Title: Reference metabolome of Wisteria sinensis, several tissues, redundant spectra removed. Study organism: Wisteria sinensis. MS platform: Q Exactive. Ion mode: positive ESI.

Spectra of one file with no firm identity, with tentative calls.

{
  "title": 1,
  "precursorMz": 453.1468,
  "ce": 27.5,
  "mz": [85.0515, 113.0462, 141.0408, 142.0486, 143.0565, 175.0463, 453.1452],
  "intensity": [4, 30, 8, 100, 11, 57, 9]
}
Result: Candidate ion formulas, none certain: C16H29N4O7S2+, score 0.11. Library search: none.

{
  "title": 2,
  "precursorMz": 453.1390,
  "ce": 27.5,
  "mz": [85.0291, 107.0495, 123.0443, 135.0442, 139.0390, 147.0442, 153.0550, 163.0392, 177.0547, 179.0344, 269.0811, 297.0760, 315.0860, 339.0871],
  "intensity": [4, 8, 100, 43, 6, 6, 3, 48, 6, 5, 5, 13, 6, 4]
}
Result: [M+H]+ of C21H24O11; a weak lead is O=C(c1ccc(O)c(C2OC(CO)C(O)C(O)C2O)c1O)C(O)Cc1ccc(O)c(O)c1 or something close to it. Class: Linear 1,3-diarylpropanoids. Confidence 0.60.
Ranked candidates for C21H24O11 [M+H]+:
- O=C(c1ccc(O)c(C2OC(CO)C(O)C(O)C2O)c1O)C(O)Cc1ccc(O)c(O)c1 (0.46)
- none of these (0.54)
Assigned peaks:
- 85.0291 C4H5O2+
- 107.0495 C7H7O+
- 123.0443 C7H7O2+
- 135.0442 C8H7O2+
- 139.0390 C7H7O3+
- 147.0442 C9H7O2+
- 163.0392 C9H7O3+
- 177.0547 C10H9O3+
- 179.0344 C9H7O4+
- 269.0811 C16H13O4+
- 315.0860 C17H15O6+

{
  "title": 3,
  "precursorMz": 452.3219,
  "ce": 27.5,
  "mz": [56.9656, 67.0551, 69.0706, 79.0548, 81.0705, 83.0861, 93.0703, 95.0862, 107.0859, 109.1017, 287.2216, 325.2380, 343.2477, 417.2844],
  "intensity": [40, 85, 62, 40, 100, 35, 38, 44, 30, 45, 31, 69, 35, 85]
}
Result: Precursor loses H2O + NH3 to 417.2844. Fragments with one fitting formula: 109.1017 C8H13+, 107.0859 C8H11+, 93.0703 C7H9+, 83.0861 C6H11+. No confident formula. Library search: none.

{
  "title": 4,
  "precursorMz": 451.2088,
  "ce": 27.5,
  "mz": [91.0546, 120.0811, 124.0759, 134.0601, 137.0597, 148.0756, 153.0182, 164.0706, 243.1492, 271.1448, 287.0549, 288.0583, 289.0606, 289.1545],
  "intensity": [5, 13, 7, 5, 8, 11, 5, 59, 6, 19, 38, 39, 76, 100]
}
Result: Precursor loses C6H12O6 to 271.1448. Fragments with one fitting formula: 124.0759 C7H10NO+, 120.0811 C8H10N+. No confident formula. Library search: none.

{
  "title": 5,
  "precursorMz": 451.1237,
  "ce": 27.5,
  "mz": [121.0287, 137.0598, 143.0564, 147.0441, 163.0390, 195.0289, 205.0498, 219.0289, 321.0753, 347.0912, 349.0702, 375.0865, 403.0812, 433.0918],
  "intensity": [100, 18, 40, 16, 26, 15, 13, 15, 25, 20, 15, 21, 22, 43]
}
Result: Ion C21H23O11+, likely [M+H]+ of C21H22O11; structure open. Confidence 0.79.
Ranked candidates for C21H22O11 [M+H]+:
- 6C-glucosyl-2-hydroxynaringenin, O=C(CC(=O)c1c(O)cc(O)c(C2OC(CO)C(O)C(O)C2O)c1O)c1ccc(O)cc1 (0.19)
- none of these (0.81)
Assigned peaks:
- 121.0287 C7H5O2+
- 137.0598 C8H9O2+
- 147.0441 C9H7O2+
- 163.0390 C9H7O3+
- 195.0289 C9H7O5+
- 205.0498 C11H9O4+
- 219.0289 C11H7O5+
- 321.0753 C19H13O5+
- 349.0702 C20H13O6+

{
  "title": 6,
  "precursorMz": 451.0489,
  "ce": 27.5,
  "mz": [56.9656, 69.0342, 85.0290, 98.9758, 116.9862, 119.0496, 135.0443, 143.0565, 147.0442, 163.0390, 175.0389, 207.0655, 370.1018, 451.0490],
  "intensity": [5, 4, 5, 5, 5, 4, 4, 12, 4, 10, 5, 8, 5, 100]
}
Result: No confident formula. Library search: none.

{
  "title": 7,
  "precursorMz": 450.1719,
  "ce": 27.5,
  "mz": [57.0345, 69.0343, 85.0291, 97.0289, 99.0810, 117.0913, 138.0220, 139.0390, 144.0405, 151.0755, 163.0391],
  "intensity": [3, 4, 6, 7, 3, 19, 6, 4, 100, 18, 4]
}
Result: Fragments with one fitting formula: 151.0755 C9H11O2+, 117.0913 C6H13O2+, 97.0289 C5H5O2+. No confident formula. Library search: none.

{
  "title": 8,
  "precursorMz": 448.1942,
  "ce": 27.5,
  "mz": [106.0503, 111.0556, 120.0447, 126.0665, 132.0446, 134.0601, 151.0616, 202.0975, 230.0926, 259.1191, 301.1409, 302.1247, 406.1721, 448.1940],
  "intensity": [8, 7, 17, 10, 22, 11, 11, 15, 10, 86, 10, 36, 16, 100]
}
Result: Tentatively NC1=NC2NCC(CNc3ccc(C(=O)NC(CCC(=O)O)C(=O)O)cc3)NC2C(=O)N1 (C19H25N7O6, [M+H]+). Class: Carboxylic acids and derivatives. Confidence 0.57.
Ranked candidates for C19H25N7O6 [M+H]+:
- NC1=NC2NCC(CNc3ccc(C(=O)NC(CCC(=O)O)C(=O)O)cc3)NC2C(=O)N1 (0.57)
- none of these (0.43)
Assigned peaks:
- 106.0503 C3H8NO3+
- 111.0556 C5H7N2O+
- 120.0447 C7H6NO+
- 126.0665 C5H8N3O+
- 132.0446 C8H6NO+
- 134.0601 C8H8NO+
- 151.0616 C6H7N4O+
- 202.0975 C11H12N3O+
- 230.0926 C12H12N3O2+
- 259.1191 C13H15N4O2+
- 301.1409 C14H17N6O2+
- 302.1247 C14H16N5O3+
- 406.1721 C18H24N5O6+ (CH2N2 lost)
- 448.1940 C19H26N7O6+ (precursor)

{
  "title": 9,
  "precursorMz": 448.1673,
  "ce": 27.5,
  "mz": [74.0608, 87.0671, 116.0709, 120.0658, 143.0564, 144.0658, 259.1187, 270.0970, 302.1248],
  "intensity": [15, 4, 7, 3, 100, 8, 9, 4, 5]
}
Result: Fragments with one fitting formula: 144.0658 C6H10NO3+, 116.0709 C5H10NO2+. No confident formula. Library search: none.

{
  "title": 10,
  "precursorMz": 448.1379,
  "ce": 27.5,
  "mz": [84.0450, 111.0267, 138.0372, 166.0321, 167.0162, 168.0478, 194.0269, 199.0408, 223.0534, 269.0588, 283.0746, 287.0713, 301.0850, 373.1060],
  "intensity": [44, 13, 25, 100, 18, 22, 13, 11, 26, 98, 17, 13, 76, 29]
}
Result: Precursor loses C2H5NO2 to 373.1060. Candidate ion formulas, none certain: C17H26N3O9S+, score 0.49. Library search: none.

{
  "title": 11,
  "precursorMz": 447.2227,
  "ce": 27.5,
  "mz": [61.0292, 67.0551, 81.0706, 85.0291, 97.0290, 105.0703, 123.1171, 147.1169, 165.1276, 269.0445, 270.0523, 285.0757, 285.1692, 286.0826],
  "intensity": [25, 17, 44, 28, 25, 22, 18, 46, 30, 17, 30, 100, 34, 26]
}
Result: Ion formula probably C21H35O10+. Confidence 0.76.
Assigned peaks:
- 61.0292 C2H5O2+
- 67.0551 C5H7+
- 81.0706 C6H9+
- 85.0291 C4H5O2+
- 97.0290 C5H5O2+
- 105.0703 C8H9+
- 123.1171 C9H15+
- 147.1169 C11H15+
- 165.1276 C11H17O+
- 285.1692 C15H25O5+

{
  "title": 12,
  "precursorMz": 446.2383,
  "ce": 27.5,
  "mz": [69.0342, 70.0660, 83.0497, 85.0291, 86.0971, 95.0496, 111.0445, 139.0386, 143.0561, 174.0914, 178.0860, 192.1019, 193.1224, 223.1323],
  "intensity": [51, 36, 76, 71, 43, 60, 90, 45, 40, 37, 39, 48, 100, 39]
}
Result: Ion formula probably C21H36NO9+. Confidence 0.84.
Assigned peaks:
- 69.0342 C4H5O+
- 70.0660 C4H8N+
- 83.0497 C5H7O+
- 85.0291 C4H5O2+
- 86.0971 C5H12N+
- 95.0496 C6H7O+
- 111.0445 C6H7O2+
- 139.0386 C7H7O3+
- 174.0914 C11H12NO+
- 178.0860 C10H12NO2+
- 192.1019 C11H14NO2+
- 193.1224 C12H17O2+
- 223.1323 C13H19O3+

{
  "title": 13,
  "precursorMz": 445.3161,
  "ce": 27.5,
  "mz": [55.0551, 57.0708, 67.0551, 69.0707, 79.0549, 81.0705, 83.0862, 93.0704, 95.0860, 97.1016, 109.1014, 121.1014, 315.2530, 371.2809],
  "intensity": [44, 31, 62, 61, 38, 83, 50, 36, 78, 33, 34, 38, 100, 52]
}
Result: Fragments with one fitting formula: 121.1014 C9H13+, 109.1014 C8H13+, 97.1016 C7H13+, 95.0860 C7H11+, 93.0704 C7H9+. No confident formula. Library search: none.

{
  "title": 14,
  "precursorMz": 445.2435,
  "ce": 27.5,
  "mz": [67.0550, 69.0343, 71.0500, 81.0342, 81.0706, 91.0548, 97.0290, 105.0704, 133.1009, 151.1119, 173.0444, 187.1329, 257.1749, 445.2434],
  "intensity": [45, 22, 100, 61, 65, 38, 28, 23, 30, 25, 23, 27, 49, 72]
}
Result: Fragments with one fitting formula: 151.1119 C10H15O+, 133.1009 C10H13+, 105.0704 C8H9+, 91.0548 C7H7+. No confident formula. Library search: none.

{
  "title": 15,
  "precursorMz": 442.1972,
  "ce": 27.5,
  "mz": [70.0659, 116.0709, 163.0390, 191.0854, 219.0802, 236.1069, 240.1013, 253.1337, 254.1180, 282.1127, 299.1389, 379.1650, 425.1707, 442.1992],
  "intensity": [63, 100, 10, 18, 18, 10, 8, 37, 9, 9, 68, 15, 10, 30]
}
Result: [M+H]+ of C23H27N3O6; a weak lead is Tyr-Tyr-Pro, NC(Cc1ccc(O)cc1)C(=O)NC(Cc1ccc(O)cc1)C(=O)N1CCCC1C(=O)O or something close to it. Class: Carboxylic acids and derivatives. Confidence 0.51.
Assigned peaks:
- 70.0659 C4H8N+
- 116.0709 C5H10NO2+
- 163.0390 C9H7O3+
- 191.0854 C15H11+
- 219.0802 C16H11O+
- 236.1069 C16H14NO+
- 240.1013 C15H14NO2+
- 253.1337 C16H17N2O+
- 254.1180 C16H16NO2+
- 282.1127 C17H16NO3+
- 299.1389 C17H19N2O3+
- 379.1650 C22H23N2O4+ (CH5NO2 lost)
- 425.1707 C23H25N2O6+ (NH3 lost)
- 442.1992 C23H28N3O6+ (precursor)
